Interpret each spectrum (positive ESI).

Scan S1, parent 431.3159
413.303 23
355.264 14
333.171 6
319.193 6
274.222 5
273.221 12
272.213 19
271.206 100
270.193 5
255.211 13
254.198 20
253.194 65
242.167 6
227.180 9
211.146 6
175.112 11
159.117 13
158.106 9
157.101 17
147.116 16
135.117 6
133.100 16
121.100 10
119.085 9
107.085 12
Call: Ion C27H43O4+, likely [M+H]+ of C27H42O4; structure open. Likely class: Steroids and steroid derivatives. Estimated probability 0.94. It comes off at 6.6 min.
Assigned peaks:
- 413.303 = C27H41O3+ (H2O lost)
- 273.221 = C19H29O+
- 272.213 = C19H28O+•
- 253.194 = C19H25+
- 211.146 = C16H19+
- 157.101 = C12H13+
- 147.116 = C11H15+
- 135.117 = C10H15+
- 133.100 = C10H13+
- 121.100 = C9H13+
- 119.085 = C9H11+
- 107.085 = C8H11+

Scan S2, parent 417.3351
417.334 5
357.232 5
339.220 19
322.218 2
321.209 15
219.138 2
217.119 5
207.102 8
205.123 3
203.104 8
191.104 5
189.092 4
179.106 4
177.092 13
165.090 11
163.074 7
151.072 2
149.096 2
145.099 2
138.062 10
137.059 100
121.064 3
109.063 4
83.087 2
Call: The ion is C27H45O3+. A better scan would help confirm this. Estimated probability 0.91. It comes off at 7.1 min.
Assigned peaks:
- 417.334 = precursor
- 165.090 = C10H13O2+
- 163.074 = C10H11O2+
- 137.059 = C8H9O2+

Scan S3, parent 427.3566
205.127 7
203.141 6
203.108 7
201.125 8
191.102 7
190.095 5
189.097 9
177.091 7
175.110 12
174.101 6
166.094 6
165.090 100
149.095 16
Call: Ion C29H47O2+, likely [M+H]+ of C29H46O2; structure open. Likely class: Prenol lipids. A better scan would help confirm this. Estimated probability 0.70. It comes off at 8.1 min.
Structure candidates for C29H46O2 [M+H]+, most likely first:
- CC(C)=CCCC(C)=CCCC(C)CCCC1(C)CCc2c(C)c(O)c(C)c(C)c2O1 (0.30)
- CC(C)=CCCC(C)=CCCC(C)=CCCC(C)CCc1c(C)c(O)c(C)c(C)c1O (0.05)
- something else (0.65)
Assigned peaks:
- 177.091 = C11H13O2+
- 175.110 = C12H15O+
- 165.090 = C10H13O2+
- 149.095 = C10H13O+

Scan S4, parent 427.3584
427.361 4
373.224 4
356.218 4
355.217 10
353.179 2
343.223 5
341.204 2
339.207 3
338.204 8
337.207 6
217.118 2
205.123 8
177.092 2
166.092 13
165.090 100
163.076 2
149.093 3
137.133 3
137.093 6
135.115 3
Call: Ion C29H47O2+, likely [M+H]+ of C29H46O2; structure open. A better scan would help confirm this. Estimated probability 0.72. It comes off at 7.2 min.
Assigned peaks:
- 165.090 = C10H13O2+

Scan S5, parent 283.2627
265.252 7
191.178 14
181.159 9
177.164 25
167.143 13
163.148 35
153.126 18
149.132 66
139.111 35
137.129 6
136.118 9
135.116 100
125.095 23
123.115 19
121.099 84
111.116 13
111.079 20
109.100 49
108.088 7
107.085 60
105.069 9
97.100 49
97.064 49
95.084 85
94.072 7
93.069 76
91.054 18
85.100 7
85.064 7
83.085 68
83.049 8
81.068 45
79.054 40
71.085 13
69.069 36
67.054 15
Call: Ion C18H35O2+, likely [M+H]+ of C18H34O2; structure open. Likely class: Fatty Acyls. Estimated probability 0.86. It comes off at 7.0 min.
Assigned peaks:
- 167.143 = C11H19O+
- 153.126 = C10H17O+
- 149.132 = C11H17+
- 139.111 = C9H15O+
- 135.116 = C10H15+
- 125.095 = C8H13O+
- 111.116 = C8H15+
- 111.079 = C7H11O+
- 109.100 = C8H13+
- 107.085 = C8H11+
- 105.069 = C8H9+
- 97.100 = C7H13+
- 97.064 = C6H9O+
- 95.084 = C7H11+
- 93.069 = C7H9+
- 91.054 = C7H7+
- 85.100 = C6H13+
- 85.064 = C5H9O+
- 83.085 = C6H11+
- 83.049 = C5H7O+
- 81.068 = C6H9+
- 79.054 = C6H7+
- 71.085 = C5H11+
- 69.069 = C5H9+
- 67.054 = C5H7+

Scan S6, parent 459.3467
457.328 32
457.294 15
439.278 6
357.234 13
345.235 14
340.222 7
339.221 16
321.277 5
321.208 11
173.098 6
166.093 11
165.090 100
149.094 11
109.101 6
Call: Ion formula probably C29H47O4+. It comes off at 7.1 min.

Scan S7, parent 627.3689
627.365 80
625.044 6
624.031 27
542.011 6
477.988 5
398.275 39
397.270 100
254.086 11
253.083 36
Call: Ion formula probably C38H52NaO6+. Estimated probability 0.53. It comes off at 8.1 min.

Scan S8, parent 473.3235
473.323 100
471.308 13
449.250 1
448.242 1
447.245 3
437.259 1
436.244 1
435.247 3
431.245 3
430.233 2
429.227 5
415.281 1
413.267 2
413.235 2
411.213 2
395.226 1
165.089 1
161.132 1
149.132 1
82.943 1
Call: Ion formula probably C27H46NaO5+. A better scan would help confirm this. It comes off at 6.0 min.

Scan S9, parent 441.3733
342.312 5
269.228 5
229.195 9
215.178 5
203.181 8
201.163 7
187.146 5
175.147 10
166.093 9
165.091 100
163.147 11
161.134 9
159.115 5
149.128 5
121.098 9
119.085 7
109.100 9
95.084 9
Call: The ion is C30H49O2+. A better scan would help confirm this. It comes off at 7.3 min.

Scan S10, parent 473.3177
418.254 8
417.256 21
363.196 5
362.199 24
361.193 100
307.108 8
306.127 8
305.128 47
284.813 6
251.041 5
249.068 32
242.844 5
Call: The ion is C29H46O3P+. A better scan would help confirm this. It comes off at 9.0 min.

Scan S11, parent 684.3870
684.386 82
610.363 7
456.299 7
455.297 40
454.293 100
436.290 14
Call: Ion formula probably C40H55NNaO7+. Another ion of the same compound would help confirm this. Estimated probability 0.52. It comes off at 7.4 min.
Assigned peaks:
- 684.386 = precursor
- 454.293 = C28H40NO4+

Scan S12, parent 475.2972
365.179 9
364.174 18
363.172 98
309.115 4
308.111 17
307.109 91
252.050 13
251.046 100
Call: Ion C28H44O4P+, likely [M+H]+ of C28H43O4P; structure open. Likely class: Organic phosphoric acids and derivatives. Estimated probability 0.90. It comes off at 7.7 min.
Structure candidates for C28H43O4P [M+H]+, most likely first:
- bis(2,4-ditert-butylphenyl) hydrogen phosphate, CC(C)(C)c1ccc(OP(=O)(O)Oc2ccc(C(C)(C)C)cc2C(C)(C)C)c(C(C)(C)C)c1 (0.30)
- bis(2,6-ditert-butylphenyl) hydrogen phosphate, CC(C)(C)c1cccc(C(C)(C)C)c1OP(=O)(O)Oc1c(C(C)(C)C)cccc1C(C)(C)C (0.07)
- CC(C)(C)CC(C)(C)c1ccc(OP(=O)(O)Oc2ccc(C(C)(C)CC(C)(C)C)cc2)cc1 (0.04)
- bis(3,5-ditert-butylphenyl) hydrogen phosphate, CC(C)(C)c1cc(OP(=O)(O)Oc2cc(C(C)(C)C)cc(C(C)(C)C)c2)cc(C(C)(C)C)c1 (0.03)
- something else (0.56)
Assigned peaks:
- 363.172 = C20H28O4P+
- 251.046 = C12H12O4P+

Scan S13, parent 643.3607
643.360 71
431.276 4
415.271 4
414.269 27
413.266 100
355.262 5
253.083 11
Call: Ion C38H52NaO7+, likely [M+Na]+ of C38H52O7; structure open. Estimated probability 0.71. It comes off at 7.3 min.
Assigned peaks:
- 643.360 = precursor
- 413.266 = C26H37O4+
- 355.262 = C24H35O2+

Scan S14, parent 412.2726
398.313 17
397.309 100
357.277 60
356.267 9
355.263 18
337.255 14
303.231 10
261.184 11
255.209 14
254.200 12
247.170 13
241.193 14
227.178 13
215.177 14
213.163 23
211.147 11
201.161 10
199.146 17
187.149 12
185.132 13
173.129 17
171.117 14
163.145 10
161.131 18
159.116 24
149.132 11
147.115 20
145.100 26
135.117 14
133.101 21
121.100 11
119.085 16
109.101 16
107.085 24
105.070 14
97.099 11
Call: Fragments with one fitting formula: 161.131 C12H17+, 159.116 C12H15+, 149.132 C11H17+, 147.115 C11H15+, 145.100 C11H13+, 135.117 C10H15+, 133.101 C10H13+, 121.100 C9H13+, 119.085 C9H11+, 109.101 C8H13+, 107.085 C8H11+, 105.070 C8H9+. Formula: undetermined. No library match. It comes off at 6.0 min.

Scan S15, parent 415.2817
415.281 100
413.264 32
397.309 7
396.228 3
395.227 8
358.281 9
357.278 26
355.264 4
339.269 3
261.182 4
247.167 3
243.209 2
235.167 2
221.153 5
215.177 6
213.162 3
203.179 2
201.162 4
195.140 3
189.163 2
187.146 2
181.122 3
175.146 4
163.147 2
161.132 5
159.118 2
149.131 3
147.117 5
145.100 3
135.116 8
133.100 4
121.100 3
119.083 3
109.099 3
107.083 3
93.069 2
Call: The ion is C24H40NaO4+. Likely class: Steroids and steroid derivatives. Estimated probability 1.00. It comes off at 5.9 min.
Assigned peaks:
- 415.281 = precursor
- 357.278 = C24H37O2+ (H3NaO2 lost)
- 261.182 = C17H25O2+
- 247.167 = C16H23O2+
- 243.209 = C18H27+
- 235.167 = C15H23O2+
- 221.153 = C14H21O2+
- 215.177 = C16H23+
- 213.162 = C16H21+
- 201.162 = C15H21+
- 189.163 = C14H21+
- 187.146 = C14H19+
- 181.122 = C11H17O2+
- 175.146 = C13H19+
- 163.147 = C12H19+
- 161.132 = C12H17+
- 149.131 = C11H17+
- 145.100 = C11H13+
- 135.116 = C10H15+
- 133.100 = C10H13+
- 121.100 = C9H13+
- 93.069 = C7H9+

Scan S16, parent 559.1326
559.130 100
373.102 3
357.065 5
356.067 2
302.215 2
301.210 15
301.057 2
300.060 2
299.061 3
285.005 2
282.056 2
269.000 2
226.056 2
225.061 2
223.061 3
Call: Likely siloxane background ion. A better scan would help confirm this. Estimated probability 0.93. It comes off at 8.2 min.

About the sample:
Species: Homo sapiens
Mass spectrometer: maXis
Study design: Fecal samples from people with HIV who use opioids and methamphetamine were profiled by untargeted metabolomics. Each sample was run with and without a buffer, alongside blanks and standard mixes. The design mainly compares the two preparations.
Preparation in this study: Feces extracted in 50% MeOH with sulfamethazine, diluted 10x, C18 reversed-phase UHPLC on a Bruker maXis Impact QTOF.
Treatment: no buffer
Method: C18 RP-UHPLC, Bruker maXis Impact
Clinical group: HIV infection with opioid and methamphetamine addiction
Extract: 50% methanol
Material: feces
Data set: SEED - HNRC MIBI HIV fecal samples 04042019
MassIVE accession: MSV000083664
